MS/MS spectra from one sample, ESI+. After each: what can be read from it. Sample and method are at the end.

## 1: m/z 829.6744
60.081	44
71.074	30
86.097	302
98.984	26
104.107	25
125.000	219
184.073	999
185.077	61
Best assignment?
Tentative composition C47H94N2O7P+. (p = 0.64). Observed at 230 s.
Annotated peaks: 60.081 C3H10N+ | 86.097 C5H12N+ | 125.000 C2H6O4P+ | 184.073 C5H15NO4P+

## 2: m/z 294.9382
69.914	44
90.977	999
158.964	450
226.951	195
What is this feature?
Reads as inorganic or metal-containing ion. (p = 0.80). Observed at 335 s.

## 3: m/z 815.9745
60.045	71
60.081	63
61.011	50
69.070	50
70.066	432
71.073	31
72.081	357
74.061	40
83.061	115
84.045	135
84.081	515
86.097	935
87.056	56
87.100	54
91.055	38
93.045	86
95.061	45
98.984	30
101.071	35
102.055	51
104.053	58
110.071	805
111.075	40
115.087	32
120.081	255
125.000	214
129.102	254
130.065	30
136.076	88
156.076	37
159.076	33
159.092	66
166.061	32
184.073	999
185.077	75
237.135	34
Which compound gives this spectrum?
By mass alone: 159.092 C10H11N2+, 120.081 C8H10N+, 110.071 C5H8N3+, 102.055 C4H8NO2+, 93.045 C5H5N2+, 87.056 C3H7N2O+, 86.097 C5H12N+, 84.081 C5H10N+, 84.045 C4H6NO+, 83.061 C4H7N2+, 72.081 C4H10N+, 70.066 C4H8N+, 69.070 C5H9+, 60.081 C3H10N+, 60.045 C2H6NO+. Possible markers: 120.081 (phenylalanine immonium), 110.071 (histidine immonium), 84.081 (lysine or pipecolate immonium). Observed at 344 s.

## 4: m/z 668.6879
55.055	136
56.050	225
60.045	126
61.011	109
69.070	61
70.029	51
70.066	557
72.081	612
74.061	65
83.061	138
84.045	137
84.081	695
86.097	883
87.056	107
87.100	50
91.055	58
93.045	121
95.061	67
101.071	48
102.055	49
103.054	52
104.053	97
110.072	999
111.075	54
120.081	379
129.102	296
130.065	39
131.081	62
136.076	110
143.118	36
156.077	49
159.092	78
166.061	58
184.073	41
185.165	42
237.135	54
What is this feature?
By mass alone: 159.092 C10H11N2+, 131.081 C5H11N2O2+, 120.081 C8H10N+, 110.072 C5H8N3+, 103.054 C8H7+, 95.061 C5H7N2+, 93.045 C5H5N2+, 91.055 C7H7+, 87.056 C3H7N2O+, 86.097 C5H12N+, 84.081 C5H10N+, 84.045 C4H6NO+, 83.061 C4H7N2+, 74.061 C3H8NO+, 72.081 C4H10N+, 70.066 C4H8N+, 70.029 C3H4NO+, 69.070 C5H9+, 60.045 C2H6NO+, 56.050 C3H6N+, 55.055 C4H7+. Possible markers: 120.081 (phenylalanine immonium), 110.072 (histidine immonium), 84.081 (lysine or pipecolate immonium). Observed at 344 s.

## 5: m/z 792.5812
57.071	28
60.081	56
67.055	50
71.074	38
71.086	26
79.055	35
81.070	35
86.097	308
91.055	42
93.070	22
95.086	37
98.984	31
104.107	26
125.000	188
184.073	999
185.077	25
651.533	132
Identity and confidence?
By mass alone: 86.097 C5H12N+, 60.081 C3H10N+. Observed at 229 s.

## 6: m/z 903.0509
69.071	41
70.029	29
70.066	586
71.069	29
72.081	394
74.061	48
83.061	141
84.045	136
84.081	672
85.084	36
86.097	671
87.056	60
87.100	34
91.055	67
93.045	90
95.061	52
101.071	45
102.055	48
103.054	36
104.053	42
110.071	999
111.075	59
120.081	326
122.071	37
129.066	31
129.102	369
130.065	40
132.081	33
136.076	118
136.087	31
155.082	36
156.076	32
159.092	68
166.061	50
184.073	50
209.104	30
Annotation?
By mass alone: 159.092 C10H11N2+, 120.081 C8H10N+, 110.071 C5H8N3+, 95.061 C5H7N2+, 93.045 C5H5N2+, 91.055 C7H7+, 87.056 C3H7N2O+, 86.097 C5H12N+, 84.081 C5H10N+, 84.045 C4H6NO+, 83.061 C4H7N2+, 72.081 C4H10N+, 70.066 C4H8N+. Possible markers: 120.081 (phenylalanine immonium), 110.071 (histidine immonium), 84.081 (lysine or pipecolate immonium). Observed at 344 s.

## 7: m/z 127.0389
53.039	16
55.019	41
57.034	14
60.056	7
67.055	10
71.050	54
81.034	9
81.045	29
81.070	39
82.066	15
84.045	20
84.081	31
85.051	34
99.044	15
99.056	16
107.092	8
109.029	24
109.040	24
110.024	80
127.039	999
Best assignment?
Precursor loses H2O to 109.029, CO to 99.044, CH2O2 to 81.034, C2H2O3 to 53.039. By mass alone: 109.029 C6H5O2+, 99.044 C5H7O2+, 81.045 C4H5N2+, 81.034 C5H5O+, 71.050 C4H7O+, 67.055 C5H7+, 57.034 C3H5O+, 55.019 C3H3O+, 53.039 C4H5+. Observed at 338 s.

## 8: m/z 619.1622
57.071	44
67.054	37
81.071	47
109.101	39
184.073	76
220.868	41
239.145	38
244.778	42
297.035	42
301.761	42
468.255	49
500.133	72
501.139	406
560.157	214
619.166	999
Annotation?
Candidate ion formulas, none certain: C27H32NaO15+ (score 0.56, explains 72%); C29H31O15+ (score 0.43, explains 72%). If right, neutral C27H32O15, [M+Na]+. Under C27H32NaO15+: fragment formulas: 109.101 C8H13+, 81.071 C6H9+, 67.054 C5H7+, 57.071 C4H9+. Observed at 244 s.

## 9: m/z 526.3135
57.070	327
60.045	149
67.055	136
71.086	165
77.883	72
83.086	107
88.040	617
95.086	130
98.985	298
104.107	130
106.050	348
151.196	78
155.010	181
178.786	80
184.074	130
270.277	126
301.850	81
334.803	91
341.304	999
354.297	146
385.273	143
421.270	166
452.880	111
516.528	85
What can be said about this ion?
The ion is C24H49NO9P+. Class: Glycerophospholipids. (p = 1.00). Observed at 244 s.
Annotated peaks: 57.070 C4H9+ | 60.045 C2H6NO+ | 67.055 C5H7+ | 71.086 C5H11+ | 83.086 C6H11+ | 88.040 C3H6NO2+ | 95.086 C7H11+ | 98.985 H4O4P+ | 104.107 C5H14NO+ | 106.050 C3H8NO3+ | 155.010 C3H8O5P+ | 184.074 C5H15NO4P+ | 385.273 C18H42O6P+

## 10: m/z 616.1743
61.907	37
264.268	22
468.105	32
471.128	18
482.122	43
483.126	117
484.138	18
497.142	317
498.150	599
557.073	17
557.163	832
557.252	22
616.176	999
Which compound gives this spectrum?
Candidate ion formulas, none certain: C24H36NNaO14P+ (score 0.08, explains 76%). Observed at 278 s.

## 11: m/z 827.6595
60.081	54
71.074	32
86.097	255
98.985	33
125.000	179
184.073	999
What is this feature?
By mass alone: 86.097 C5H12N+, 60.081 C3H10N+. Observed at 244 s.

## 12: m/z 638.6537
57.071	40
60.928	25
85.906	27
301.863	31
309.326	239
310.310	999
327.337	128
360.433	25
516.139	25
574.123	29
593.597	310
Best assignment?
Candidate ion formulas, none certain: C40H84N3O2+ (score 0.35, explains 73%). Precursor loses C2H7N to 593.597. Observed at 289 s.

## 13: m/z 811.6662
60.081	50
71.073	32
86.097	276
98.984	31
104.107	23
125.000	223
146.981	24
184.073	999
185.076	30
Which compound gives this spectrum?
Probably SM 42:3;O2, C47H91N2O6P, as [M+H]+. (p = 0.78). Observed at 320 s.
Annotated peaks: 60.081 C3H10N+ | 86.097 C5H12N+ | 125.000 C2H6O4P+ | 184.073 C5H15NO4P+

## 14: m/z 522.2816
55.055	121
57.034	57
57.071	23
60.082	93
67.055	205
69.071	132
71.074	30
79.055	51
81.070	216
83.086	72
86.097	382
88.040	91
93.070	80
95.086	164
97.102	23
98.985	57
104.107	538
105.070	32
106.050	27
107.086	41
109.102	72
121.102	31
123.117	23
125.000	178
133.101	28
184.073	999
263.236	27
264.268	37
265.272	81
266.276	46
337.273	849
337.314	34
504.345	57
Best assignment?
A weak lead: LPS 18:2, C24H44NO9P, [M+H]+. A better scan would help confirm this. (p = 0.55). Observed at 227 s.
Annotated peaks: 55.055 C4H7+ | 57.034 C3H5O+ | 60.082 C3H10N+ | 67.055 C5H7+ | 69.071 C5H9+ | 79.055 C6H7+ | 81.070 C6H9+ | 83.086 C6H11+ | 86.097 C5H12N+ | 88.040 C3H6NO2+ | 93.070 C7H9+ | 95.086 C7H11+ | 98.985 H4O4P+ | 104.107 C5H14NO+ | 107.086 C8H11+ | 109.102 C8H13+ | 125.000 C2H6O4P+ | 184.073 C5H15NO4P+ | 337.273 C21H37O3+

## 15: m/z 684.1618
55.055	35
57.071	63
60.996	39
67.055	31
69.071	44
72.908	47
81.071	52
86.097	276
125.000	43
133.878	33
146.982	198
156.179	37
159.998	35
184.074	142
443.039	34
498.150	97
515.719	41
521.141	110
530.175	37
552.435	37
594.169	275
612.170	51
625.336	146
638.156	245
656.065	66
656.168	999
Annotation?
Precursor loses CO to 656.168. By mass alone: 86.097 C5H12N+, 81.071 C6H9+, 57.071 C4H9+. Observed at 335 s.

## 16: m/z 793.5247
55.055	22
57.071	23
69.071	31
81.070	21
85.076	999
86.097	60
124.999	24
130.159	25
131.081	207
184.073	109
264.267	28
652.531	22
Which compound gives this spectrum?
By mass alone: 131.081 C5H11N2O2+, 86.097 C5H12N+, 85.076 C4H9N2+. Observed at 289 s.

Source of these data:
Organism: Golden Syrian hamster
MS platform: Q Exactive Plus
Health: infected with Leishmania donovani
Material: spleen
Treatment: antibiotics
Method: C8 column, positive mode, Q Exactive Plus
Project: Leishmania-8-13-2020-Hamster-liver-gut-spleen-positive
